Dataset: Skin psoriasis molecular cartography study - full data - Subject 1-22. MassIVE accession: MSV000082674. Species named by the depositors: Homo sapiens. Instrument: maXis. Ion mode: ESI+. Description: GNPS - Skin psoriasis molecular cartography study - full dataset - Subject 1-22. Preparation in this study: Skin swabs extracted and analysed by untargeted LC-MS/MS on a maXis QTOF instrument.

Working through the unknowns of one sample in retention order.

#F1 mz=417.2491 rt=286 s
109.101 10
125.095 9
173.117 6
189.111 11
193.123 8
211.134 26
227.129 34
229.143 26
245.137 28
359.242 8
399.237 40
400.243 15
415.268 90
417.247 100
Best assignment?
Ion formula probably C21H37O8+. This ion alone may not settle the call.
Peak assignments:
  109.101 C8H13+
  173.117 C9H17O3+
  189.111 C9H17O4+
  193.123 C12H17O2+
  211.134 C12H19O3+
  227.129 C12H19O4+
  229.143 C12H21O4+
  245.137 C12H21O5+
  359.242 C19H35O6+ loss of C2H2O2
  399.237 C21H35O7+ loss of H2O
  417.247 precursor

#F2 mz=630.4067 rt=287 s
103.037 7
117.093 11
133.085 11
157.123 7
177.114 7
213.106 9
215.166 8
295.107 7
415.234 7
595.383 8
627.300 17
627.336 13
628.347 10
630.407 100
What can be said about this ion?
Ion formula C29H60NO13+; adduct and structure open. This scan alone may not settle the call.

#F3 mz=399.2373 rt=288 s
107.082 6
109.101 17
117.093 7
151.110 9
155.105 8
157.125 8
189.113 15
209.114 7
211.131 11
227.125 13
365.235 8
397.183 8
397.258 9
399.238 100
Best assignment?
Ion formula probably C21H35O7+.

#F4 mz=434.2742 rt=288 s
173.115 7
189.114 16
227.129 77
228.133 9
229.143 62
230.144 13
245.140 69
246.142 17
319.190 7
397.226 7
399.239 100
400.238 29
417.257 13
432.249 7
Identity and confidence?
Ion formula probably C21H40NO8+.
Peak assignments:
  189.114 C12H15NO+•
  227.129 C12H19O4+
  229.143 C12H21O4+
  245.140 C12H21O5+
  319.190 C19H27O4+
  399.239 C21H35O7+ loss of H2O + NH3

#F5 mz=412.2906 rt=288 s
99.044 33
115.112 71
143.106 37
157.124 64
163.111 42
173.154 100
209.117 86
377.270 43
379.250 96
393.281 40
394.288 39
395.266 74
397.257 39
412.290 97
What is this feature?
Precursor loses NH3 to 395.266. Fragments with one fitting formula: 115.112 C7H15O+.

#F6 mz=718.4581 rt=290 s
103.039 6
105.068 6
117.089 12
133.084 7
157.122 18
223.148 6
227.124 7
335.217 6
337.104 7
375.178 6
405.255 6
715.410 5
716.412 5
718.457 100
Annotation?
Fragments with one fitting formula: 103.039 C4H7O3+.

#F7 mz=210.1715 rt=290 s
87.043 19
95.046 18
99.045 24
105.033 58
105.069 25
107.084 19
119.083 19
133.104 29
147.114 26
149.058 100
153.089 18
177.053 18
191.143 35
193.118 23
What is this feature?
Unknown.

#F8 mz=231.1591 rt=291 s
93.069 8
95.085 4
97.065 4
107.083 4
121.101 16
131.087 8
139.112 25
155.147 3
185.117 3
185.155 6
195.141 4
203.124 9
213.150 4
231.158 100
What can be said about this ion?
[M+H]+ of C12H22O4; best candidate, uncertain: 10-ethoxy-10-oxodecanoic acid, CCOC(=O)CCCCCCCCC(=O)O. Likely class: Fatty Acyls.
Possible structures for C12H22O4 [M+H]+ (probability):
  0.57 10-ethoxy-10-oxodecanoic acid, CCOC(=O)CCCCCCCCC(=O)O
  0.04 Dodecanedioic acid, O=C(O)CCCCCCCCCCC(=O)O
  0.39 not listed
Peak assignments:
  93.069 C7H9+
  95.085 C7H11+
  97.065 C6H9O+
  121.101 C9H13+
  139.112 C9H15O+ loss of C3H8O3
  185.117 C10H17O3+ loss of C2H6O
  185.155 C11H21O2+ loss of CH2O2
  231.158 precursor

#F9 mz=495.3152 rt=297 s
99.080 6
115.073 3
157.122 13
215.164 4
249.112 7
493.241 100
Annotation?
Ion formula C24H47O10+; adduct and structure open. This scan alone may not settle the call. Some main peaks are unassigned, so the spectrum may be mixed.

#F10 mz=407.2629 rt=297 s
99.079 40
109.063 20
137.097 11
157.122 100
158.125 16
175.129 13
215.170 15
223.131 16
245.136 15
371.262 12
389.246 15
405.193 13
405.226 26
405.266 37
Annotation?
Ion formula probably C20H39O8+. This scan alone may not settle the call.

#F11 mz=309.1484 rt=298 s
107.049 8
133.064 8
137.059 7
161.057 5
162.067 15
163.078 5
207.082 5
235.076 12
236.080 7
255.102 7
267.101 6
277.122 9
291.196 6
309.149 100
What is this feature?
Likely formula C20H20O3 ([M+H]+, ion C20H21O3+).
Peak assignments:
  107.049 C7H7O+
  133.064 C9H9O+
  137.059 C8H9O2+
  162.067 C10H10O2+•
  207.082 C15H11O+
  235.076 C16H11O2+ loss of C4H10O
  255.102 C16H15O3+ loss of C4H6
  267.101 C17H15O3+ loss of C3H6
  277.122 C19H17O2+ loss of CH4O
  309.149 precursor

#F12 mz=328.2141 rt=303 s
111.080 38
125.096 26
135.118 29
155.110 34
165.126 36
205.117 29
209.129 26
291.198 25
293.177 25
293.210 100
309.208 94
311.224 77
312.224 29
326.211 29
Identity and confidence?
Precursor loses H2O + NH3 to 293.177. Fragments with one fitting formula: 135.118 C10H15+.

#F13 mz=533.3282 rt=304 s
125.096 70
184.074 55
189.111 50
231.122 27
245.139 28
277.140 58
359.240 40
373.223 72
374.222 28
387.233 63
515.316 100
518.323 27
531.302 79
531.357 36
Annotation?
Precursor loses H2O to 515.316.

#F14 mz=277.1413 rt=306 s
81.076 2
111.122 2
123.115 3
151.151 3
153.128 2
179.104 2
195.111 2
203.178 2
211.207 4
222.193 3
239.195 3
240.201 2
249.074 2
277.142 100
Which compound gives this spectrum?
Ion formula C14H22NaO4+; adduct and structure open. This ion alone may not settle the call.

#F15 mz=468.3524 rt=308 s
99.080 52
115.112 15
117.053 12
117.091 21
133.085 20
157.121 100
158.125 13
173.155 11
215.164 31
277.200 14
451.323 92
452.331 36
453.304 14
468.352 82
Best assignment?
Formula candidates: C23H50NO8+ (score 0.87, explains 71%); C27H50NO3S+ (score 0.10, explains 71%). If right, neutral C23H46O8, [M+NH4]+. Under C23H50NO8+: assigned ions: 451.323 C23H47O8+, 277.200 C14H29O5+, 215.164 C12H23O3+, 157.121 C9H17O2+, 133.085 C6H13O3+, 117.091 C6H13O2+, 115.112 C7H15O+, 99.080 C6H11O+.

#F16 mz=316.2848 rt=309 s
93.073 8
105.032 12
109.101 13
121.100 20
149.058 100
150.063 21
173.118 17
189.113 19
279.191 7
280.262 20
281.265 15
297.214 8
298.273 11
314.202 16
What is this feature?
Ion formula C18H38NO3+; adduct and structure open.

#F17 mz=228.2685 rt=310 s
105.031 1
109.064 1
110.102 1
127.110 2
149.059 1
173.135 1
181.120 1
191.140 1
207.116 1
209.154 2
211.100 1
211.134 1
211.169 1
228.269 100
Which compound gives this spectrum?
Ion formula probably C15H34N+.

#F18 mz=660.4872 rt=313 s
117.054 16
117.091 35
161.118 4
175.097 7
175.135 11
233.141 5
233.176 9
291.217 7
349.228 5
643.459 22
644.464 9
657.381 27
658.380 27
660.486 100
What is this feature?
Ion formula probably C32H70NO12+. This spectrum alone may not be enough to confirm it.
Peak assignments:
  117.054 C5H9O3+
  117.091 C6H13O2+
  161.118 C8H17O3+
  175.097 C8H15O4+
  175.135 C12H17N+•
  233.141 C14H19NO2+•
  233.176 C15H23NO+•
  291.217 C15H31O5+
  643.459 C32H67O12+ loss of NH3
  660.486 precursor

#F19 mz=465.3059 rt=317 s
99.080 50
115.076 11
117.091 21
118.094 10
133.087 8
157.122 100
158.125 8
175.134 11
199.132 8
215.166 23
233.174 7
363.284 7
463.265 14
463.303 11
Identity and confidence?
Likely formula C23H44O9 ([M+H]+, ion C23H45O9+).
Peak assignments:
  99.080 C6H11O+
  115.076 C6H11O2+
  117.091 C6H13O2+
  157.122 C9H17O2+
  175.134 C9H19O3+
  199.132 C11H19O3+
  215.166 C12H23O3+
  233.174 C12H25O4+

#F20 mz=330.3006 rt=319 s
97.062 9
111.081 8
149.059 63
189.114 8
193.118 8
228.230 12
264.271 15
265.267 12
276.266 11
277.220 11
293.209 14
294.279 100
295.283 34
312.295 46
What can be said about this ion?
Ion formula C19H40NO3+; adduct and structure open.

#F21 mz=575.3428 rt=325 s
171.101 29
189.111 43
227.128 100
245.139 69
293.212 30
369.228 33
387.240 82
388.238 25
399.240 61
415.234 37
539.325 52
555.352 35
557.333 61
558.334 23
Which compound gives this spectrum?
Ion formula probably C29H51O11+. This ion alone may not settle the call.
Peak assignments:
  171.101 C9H15O3+
  189.111 C9H17O4+
  227.128 C12H19O4+
  245.139 C12H21O5+
  293.212 C18H29O3+
  369.228 C20H33O6+
  387.240 C20H35O7+
  399.240 C21H35O7+
  415.234 C21H35O8+
  557.333 C29H49O10+ loss of H2O

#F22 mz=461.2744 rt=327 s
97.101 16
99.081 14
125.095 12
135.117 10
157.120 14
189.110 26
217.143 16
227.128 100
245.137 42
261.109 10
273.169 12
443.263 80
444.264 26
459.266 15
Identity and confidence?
Likely formula C23H40O9 ([M+H]+, ion C23H41O9+). This scan alone may not settle the call.
Peak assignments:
  97.101 C7H13+
  99.081 C6H11O+
  125.095 C8H13O+
  135.117 C10H15+
  217.143 C11H21O4+
  227.128 C12H19O4+
  245.137 C12H21O5+
  273.169 C14H25O5+
  443.263 C23H39O8+ loss of H2O

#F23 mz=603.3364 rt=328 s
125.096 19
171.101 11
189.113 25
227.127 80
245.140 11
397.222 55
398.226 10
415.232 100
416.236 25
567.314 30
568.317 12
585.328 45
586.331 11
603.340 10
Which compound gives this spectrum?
Ion formula probably C30H51O12+.
Peak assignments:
  125.096 C8H13O+
  171.101 C9H15O3+
  189.113 C9H17O4+
  227.127 C12H19O4+
  245.140 C12H21O5+
  397.222 C21H33O7+
  415.232 C21H35O8+
  567.314 C30H47O10+ loss of 2 H2O
  585.328 C30H49O11+ loss of H2O
  603.340 precursor

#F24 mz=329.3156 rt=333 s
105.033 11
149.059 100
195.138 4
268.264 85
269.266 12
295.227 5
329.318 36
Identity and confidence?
Ion formula C19H41N2O2+; adduct and structure open. This scan alone may not settle the call.

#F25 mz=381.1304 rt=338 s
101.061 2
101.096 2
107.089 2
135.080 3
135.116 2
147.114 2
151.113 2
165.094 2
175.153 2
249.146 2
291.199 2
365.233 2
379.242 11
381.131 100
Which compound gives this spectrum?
Ion formula probably C20H22NaO6+.

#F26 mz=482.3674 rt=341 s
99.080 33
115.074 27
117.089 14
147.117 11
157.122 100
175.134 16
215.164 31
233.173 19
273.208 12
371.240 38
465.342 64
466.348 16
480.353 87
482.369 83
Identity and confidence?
Likely formula C24H48O8 ([M+NH4]+, ion C24H52NO8+).
Peak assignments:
  99.080 C6H11O+
  115.074 C6H11O2+
  147.117 C11H15+
  157.122 C9H17O2+
  175.134 C9H19O3+
  215.164 C12H23O3+
  465.342 C24H49O8+ loss of NH3
  482.369 precursor

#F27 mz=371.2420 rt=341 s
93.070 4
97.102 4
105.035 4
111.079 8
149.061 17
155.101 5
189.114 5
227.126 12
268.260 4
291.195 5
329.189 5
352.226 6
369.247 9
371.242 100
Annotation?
Ion formula probably C20H35O6+. This ion alone may not settle the call.

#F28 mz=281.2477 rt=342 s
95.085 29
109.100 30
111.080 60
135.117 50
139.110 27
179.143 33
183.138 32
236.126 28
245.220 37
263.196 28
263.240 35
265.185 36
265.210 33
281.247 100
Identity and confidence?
Ion formula C18H33O2+; adduct and structure open. May be an in-source fragment.

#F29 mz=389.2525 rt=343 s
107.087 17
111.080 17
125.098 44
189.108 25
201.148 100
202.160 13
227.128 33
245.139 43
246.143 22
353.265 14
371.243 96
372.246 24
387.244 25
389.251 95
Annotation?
Ion formula probably C20H37O7+.
Peak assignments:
  111.080 C7H11O+
  201.148 C11H21O3+
  227.128 C12H19O4+
  245.139 C12H21O5+
  371.243 C20H35O6+ loss of H2O
  389.251 precursor
